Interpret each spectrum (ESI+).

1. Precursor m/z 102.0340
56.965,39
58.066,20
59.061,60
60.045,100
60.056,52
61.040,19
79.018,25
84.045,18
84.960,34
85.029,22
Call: No confident formula. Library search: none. Observed at 8.9 min.

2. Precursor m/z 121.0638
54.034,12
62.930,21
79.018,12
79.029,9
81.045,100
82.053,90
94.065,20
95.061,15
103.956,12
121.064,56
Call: By mass alone: 81.045 C4H5N2+, 79.029 C4H3N2+, 79.018 C5H3O+, 54.034 C3H4N+. No confident formula. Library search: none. Observed at 8.3 min.

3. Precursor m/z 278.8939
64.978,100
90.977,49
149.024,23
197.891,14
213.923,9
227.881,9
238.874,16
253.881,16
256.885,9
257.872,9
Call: Likely inorganic or metal-containing ion. Confidence 0.80. Observed at 8.6 min.

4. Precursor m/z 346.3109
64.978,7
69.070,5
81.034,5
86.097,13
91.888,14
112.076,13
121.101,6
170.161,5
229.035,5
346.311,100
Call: Best ion formula, uncertain: C23H40NO+. Observed at 7.3 min.

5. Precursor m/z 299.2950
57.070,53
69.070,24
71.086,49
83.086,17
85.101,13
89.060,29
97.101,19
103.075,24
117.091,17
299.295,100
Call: By mass alone: 117.091 C6H13O2+, 103.075 C5H11O2+, 97.101 C7H13+, 89.060 C4H9O2+, 85.101 C6H13+, 83.086 C6H11+, 71.086 C5H11+, 69.070 C5H9+, 57.070 C4H9+. Often a marker: 89.060 (polyethylene glycol unit); isomers are possible. No confident formula. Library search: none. Observed at 7.9 min.

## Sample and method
Sample origin: Homo sapiens
Mass spectrometer: Q Exactive
Material form: lyophilized
Material: feces
Method: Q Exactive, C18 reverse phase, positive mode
Treatment: vegan diet
Extract: methanol-water (1:1)
Data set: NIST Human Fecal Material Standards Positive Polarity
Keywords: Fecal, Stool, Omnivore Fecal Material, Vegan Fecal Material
